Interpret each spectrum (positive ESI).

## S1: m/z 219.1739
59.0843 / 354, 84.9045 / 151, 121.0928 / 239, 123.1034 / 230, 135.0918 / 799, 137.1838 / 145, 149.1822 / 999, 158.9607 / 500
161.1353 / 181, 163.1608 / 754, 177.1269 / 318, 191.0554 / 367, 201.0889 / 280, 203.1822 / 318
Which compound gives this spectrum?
Best ion formula, uncertain: C15H23O+. A better scan would help confirm this. tR 42.9 min.

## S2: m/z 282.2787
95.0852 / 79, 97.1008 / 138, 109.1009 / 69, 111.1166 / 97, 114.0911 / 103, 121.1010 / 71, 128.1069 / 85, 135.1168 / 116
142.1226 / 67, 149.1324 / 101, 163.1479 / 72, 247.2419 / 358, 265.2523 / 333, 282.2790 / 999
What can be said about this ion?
A weak lead: FA 18:1 amide, C18H35NO, [M+H]+. Estimated probability 0.61. tR 42.9 min.
Annotated peaks: 282.2790 = C18H36NO+ precursor; 265.2523 = C18H33O+ (loss of NH3); 247.2419 = C18H31+ (loss of H2O + NH3); 149.1324 = C11H17+; 142.1226 = C8H16NO+; 135.1168 = C10H15+; 128.1069 = C7H14NO+; 121.1010 = C9H13+; 114.0911 = C6H12NO+; 111.1166 = C8H15+; 109.1009 = C8H13+; 97.1008 = C7H13+; 95.0852 = C7H11+

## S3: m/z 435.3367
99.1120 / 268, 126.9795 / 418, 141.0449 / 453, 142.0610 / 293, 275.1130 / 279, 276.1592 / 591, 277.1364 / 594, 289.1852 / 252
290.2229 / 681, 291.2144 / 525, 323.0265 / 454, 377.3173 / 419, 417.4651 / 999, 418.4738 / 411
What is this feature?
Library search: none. Formula: undetermined. Small ions: 142.0610 C5H8N3O2+, 141.0449 C9H5N2+. tR 43.6 min.

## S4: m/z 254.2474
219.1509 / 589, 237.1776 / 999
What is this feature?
The ion is C16H32NO+. A better scan would help confirm this. Much of the strong signal is not assigned to this ion. tR 44.0 min.

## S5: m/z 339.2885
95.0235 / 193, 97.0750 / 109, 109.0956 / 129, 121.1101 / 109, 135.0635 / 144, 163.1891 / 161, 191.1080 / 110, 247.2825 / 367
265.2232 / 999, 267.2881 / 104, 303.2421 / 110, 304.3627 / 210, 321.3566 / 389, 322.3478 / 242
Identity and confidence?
The ion is C21H39O3+. A better scan would help confirm this. tR 44.0 min.

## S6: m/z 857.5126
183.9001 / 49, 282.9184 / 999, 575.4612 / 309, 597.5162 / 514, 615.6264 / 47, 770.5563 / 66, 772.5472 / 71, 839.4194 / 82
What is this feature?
The ion is C43H79NaO13P+. A better scan would help confirm this. tR 44.1 min.

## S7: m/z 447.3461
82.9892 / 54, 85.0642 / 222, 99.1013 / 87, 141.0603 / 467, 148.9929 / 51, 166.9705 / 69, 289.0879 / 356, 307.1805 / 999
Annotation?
Best ion formula, uncertain: C28H47O4+. Much of the strong signal is not assigned to this ion. tR 44.2 min.

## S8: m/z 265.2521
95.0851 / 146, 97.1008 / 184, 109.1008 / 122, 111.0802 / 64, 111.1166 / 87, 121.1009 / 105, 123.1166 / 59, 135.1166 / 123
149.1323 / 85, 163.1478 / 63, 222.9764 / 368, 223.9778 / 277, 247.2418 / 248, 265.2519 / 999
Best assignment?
The ion is C18H33O+. Likely class: Fatty Acyls. Estimated probability 1.00. tR 44.6 min.
Annotated peaks: 265.2519 = C18H33O+ precursor; 247.2418 = C18H31+ (loss of H2O); 163.1478 = C12H19+; 149.1323 = C11H17+; 135.1166 = C10H15+; 123.1166 = C9H15+; 121.1009 = C9H13+; 111.1166 = C8H15+; 111.0802 = C7H11O+; 109.1008 = C8H13+; 97.1008 = C7H13+; 95.0851 = C7H11+

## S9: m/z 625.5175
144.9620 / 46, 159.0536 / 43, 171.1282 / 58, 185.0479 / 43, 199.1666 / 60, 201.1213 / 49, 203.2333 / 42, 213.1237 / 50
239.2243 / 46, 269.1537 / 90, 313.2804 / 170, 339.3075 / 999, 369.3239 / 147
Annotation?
The ion is C41H69O4+. A better scan would help confirm this. tR 45.0 min.

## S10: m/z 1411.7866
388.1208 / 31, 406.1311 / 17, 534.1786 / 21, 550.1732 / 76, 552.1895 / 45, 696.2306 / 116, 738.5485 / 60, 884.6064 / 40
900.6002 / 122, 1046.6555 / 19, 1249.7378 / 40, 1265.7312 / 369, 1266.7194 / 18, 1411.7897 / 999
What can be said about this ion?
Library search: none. Formula: undetermined. Losses from the precursor: C6H10O4 to 1265.7312, C6H10O5 to 1249.7378. tR 45.0 min.

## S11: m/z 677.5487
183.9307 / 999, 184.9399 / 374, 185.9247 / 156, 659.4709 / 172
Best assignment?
Likely inorganic or metal-containing ion. Estimated probability 0.65. tR 45.1 min.

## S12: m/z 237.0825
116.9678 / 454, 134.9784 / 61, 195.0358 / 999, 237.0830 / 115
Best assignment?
Reads as calcium adduct ion (CaC8H21O3S+). Estimated probability 0.93. tR 45.4 min.

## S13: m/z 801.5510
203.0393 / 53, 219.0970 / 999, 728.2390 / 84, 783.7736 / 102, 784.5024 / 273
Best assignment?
Tentatively Irganox 3114, CC(C)(C)c1cc(Cn2c(=O)n(Cc3cc(C(C)(C)C)c(O)c(C(C)(C)C)c3)c(=O)n(Cc3cc(C(C)(C)C)c(O)c(C(C)(C)C)c3)c2=O)cc(C(C)(C)C)c1O (C48H69N3O6, [M+NH4]+). Likely class: Benzene and substituted derivatives. Another ion of the same compound would help confirm this. Estimated probability 0.61. tR 45.5 min.
Annotated peaks: 219.0970 = C8H15N2O5+

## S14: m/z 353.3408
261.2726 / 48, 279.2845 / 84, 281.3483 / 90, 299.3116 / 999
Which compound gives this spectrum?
Best ion formula, uncertain: C23H45O2+. A better scan would help confirm this. tR 45.5 min.

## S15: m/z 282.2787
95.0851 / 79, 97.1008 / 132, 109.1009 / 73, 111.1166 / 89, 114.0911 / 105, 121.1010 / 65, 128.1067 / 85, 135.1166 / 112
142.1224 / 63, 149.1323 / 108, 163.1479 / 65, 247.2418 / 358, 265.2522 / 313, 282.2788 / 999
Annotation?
A weak lead: FA 18:1 amide, C18H35NO, [M+H]+. Estimated probability 0.61. tR 46.1 min.
Annotated peaks: 282.2788 = C18H36NO+ precursor; 265.2522 = C18H33O+ (loss of NH3); 247.2418 = C18H31+ (loss of H2O + NH3); 149.1323 = C11H17+; 142.1224 = C8H16NO+; 135.1166 = C10H15+; 128.1067 = C7H14NO+; 121.1010 = C9H13+; 114.0911 = C6H12NO+; 111.1166 = C8H15+; 109.1009 = C8H13+; 97.1008 = C7H13+; 95.0851 = C7H11+

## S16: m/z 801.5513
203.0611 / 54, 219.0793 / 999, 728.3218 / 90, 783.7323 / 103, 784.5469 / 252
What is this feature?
Ion C48H73N4O6+, likely [M+NH4]+ of C48H69N3O6; structure open. Another ion of the same compound would help confirm this. Estimated probability 0.71. tR 46.5 min.
Annotated peaks: 784.5469 = C48H72N4O5+•; 219.0793 = C16H11O+

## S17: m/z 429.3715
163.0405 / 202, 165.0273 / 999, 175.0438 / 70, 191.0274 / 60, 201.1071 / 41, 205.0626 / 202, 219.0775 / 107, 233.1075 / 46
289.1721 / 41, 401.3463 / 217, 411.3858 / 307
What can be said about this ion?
The ion is C29H49O2+. A better scan would help confirm this. Much of the strong signal is not assigned to this ion. tR 46.7 min.

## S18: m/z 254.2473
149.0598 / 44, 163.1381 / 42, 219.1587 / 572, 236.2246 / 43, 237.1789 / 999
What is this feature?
The ion is C16H32NO+. A better scan would help confirm this. Much of the strong signal is not assigned to this ion. tR 46.7 min.

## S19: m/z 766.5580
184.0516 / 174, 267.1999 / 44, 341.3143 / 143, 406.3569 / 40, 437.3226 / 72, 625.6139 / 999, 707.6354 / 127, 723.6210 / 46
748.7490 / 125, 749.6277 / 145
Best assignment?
Best ion formula, uncertain: C40H81NO10P+. A better scan would help confirm this. Much of the strong signal is not assigned to this ion. tR 46.8 min.

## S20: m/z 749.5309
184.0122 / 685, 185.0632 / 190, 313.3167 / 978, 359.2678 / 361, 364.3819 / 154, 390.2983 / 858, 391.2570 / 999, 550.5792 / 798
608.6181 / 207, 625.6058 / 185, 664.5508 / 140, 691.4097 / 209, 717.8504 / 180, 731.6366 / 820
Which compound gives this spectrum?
Best ion formula, uncertain: C40H78O10P+. Another ion of the same compound would help confirm this. Much of the strong signal is not assigned to this ion. tR 46.9 min.

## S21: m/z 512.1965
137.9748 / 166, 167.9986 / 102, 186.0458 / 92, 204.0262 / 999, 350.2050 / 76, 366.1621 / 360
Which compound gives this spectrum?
Tentatively globo-H, CC(=O)NC1C(O)OC(CO)C(O)C1OC1OC(CO)C(O)C(O)C1OC1OC(C)C(O)C(O)C1O or a related isomer (C20H35NO15, [M+H-H2O]+). Likely class: Organooxygen compounds. A better scan would help confirm this. Estimated probability 0.52. tR 47.4 min.
Annotated peaks: 204.0262 = C7H8O7+•
Possible structures for C20H35NO15 [M+H-H2O]+ (probability): globo-H, CC(=O)NC1C(O)OC(CO)C(O)C1OC1OC(CO)C(O)C(O)C1OC1OC(C)C(O)C(O)C1O (0.28); Glycan Le-X Trisaccharide, CC(=O)NC1C(O)OC(CO)C(OC2OC(CO)C(O)C(O)C2O)C1OC1OC(C)C(O)C(O)C1O (0.07); Glycan Le-A Trisaccharide, CC(=O)NC1C(O)OC(CO)C(OC2OC(C)C(O)C(O)C2O)C1OC1OC(CO)C(O)C(O)C1O (0.05); not listed (0.60)

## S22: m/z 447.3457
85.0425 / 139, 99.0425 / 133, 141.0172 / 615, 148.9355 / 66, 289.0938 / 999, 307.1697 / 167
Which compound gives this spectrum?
Best ion formula, uncertain: C28H47O4+. A better scan would help confirm this. Much of the strong signal is not assigned to this ion. tR 47.4 min.

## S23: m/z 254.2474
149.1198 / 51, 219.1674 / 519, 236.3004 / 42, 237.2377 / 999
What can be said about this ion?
The ion is C16H32NO+. A better scan would help confirm this. Much of the strong signal is not assigned to this ion. tR 47.8 min.

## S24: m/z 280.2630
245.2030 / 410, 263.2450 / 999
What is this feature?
The ion is C18H34NO+. A better scan would help confirm this. Much of the strong signal is not assigned to this ion. tR 48.1 min.

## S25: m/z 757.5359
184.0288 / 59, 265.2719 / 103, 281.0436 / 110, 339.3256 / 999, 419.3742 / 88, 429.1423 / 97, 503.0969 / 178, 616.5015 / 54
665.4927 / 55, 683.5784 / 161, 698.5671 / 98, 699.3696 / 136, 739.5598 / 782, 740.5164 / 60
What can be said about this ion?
Best ion formula, uncertain: C42H78O9P+. A better scan would help confirm this. tR 48.2 min.

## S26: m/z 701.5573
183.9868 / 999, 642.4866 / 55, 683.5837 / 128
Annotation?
Best ion formula, uncertain: C39H78N2O6P+. tR 48.3 min.

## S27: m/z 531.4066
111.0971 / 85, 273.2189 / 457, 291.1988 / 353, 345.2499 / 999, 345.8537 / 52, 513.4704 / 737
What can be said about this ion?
Best ion formula, uncertain: C30H59O5S+. A better scan would help confirm this. Much of the strong signal is not assigned to this ion. tR 49.1 min.

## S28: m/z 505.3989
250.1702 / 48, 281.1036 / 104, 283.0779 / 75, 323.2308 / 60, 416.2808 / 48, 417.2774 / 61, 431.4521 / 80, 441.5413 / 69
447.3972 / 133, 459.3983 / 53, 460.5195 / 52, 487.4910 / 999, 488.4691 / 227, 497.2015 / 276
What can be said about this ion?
Likely siloxane background ion. A better scan would help confirm this. Estimated probability 0.93. tR 49.2 min.

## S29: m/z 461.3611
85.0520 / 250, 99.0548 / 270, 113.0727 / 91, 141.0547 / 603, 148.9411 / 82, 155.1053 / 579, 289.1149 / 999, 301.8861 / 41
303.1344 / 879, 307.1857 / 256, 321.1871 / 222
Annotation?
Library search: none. Formula: undetermined. Small ions: 141.0547 C7H9O3+, 99.0548 C4H7N2O+. tR 49.4 min.

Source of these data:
Organism or sample type: Homo sapiens
Instrument: LTQ Orbitrap Velos
Preparation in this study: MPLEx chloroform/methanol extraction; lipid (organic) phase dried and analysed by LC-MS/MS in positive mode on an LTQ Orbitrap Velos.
Treatment: MERS-CoV delta4b mutant infection
Material: Calu-3 2B4 cells
Time: 7 hours
Method: lipidomics, positive mode
Dataset: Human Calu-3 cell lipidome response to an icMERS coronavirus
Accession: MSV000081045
